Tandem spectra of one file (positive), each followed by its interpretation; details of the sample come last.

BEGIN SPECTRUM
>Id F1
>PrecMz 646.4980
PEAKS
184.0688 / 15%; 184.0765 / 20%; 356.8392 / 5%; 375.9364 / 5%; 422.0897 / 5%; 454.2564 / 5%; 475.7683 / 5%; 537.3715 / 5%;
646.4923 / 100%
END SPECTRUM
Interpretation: Best ion formula, uncertain: C35H70N2O6P+. What was isolated is the M+1 isotope of that ion. tR 326 s.

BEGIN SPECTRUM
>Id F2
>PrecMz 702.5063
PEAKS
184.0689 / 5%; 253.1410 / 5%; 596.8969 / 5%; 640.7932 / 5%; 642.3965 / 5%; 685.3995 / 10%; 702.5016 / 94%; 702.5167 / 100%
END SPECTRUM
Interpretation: Best ion formula, uncertain: C38H73NO8P+. tR 399 s.

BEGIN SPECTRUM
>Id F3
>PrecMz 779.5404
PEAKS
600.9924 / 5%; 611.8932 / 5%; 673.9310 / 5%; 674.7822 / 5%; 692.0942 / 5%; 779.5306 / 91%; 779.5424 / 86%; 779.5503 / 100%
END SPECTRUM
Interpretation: Best ion formula, uncertain: C44H77NO8P+. What was isolated is the M+1 isotope of that ion. tR 414 s.

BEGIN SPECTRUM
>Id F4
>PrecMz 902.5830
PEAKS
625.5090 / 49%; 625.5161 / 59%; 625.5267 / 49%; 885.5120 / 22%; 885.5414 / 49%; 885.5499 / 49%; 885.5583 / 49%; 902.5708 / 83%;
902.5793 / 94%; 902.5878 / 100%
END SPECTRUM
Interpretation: Best ion formula, uncertain: C45H85NNaO15+. Another ion of the same compound would help confirm this. tR 452 s.
Peaks: 902.5878 = C45H85NNaO15+ (precursor); 902.5793 = C45H85NNaO15+ (precursor); 902.5708 = C45H85NNaO15+ (precursor); 885.5583 = C45H82NaO15+ (NH3 lost); 885.5499 = C45H82NaO15+ (NH3 lost); 625.5161 = C39H70NaO4+; 625.5090 = C37H69O7+

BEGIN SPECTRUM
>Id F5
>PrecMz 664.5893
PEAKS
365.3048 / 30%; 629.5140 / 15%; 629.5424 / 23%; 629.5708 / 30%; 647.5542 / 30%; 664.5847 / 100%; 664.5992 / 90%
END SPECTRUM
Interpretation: Best ion formula, uncertain: C41H78NO5+. tR 836 s.

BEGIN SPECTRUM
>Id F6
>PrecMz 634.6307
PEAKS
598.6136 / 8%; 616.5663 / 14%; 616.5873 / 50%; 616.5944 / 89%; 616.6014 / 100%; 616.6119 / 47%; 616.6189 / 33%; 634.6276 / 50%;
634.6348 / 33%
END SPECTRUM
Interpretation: Likely inorganic or metal-containing ion. tR 865 s.

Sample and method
Organism or sample type: Homo sapiens
Preparation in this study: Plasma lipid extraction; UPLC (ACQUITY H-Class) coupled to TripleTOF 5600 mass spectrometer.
Clinical group: cervical cancer
Material: plasma
Dataset: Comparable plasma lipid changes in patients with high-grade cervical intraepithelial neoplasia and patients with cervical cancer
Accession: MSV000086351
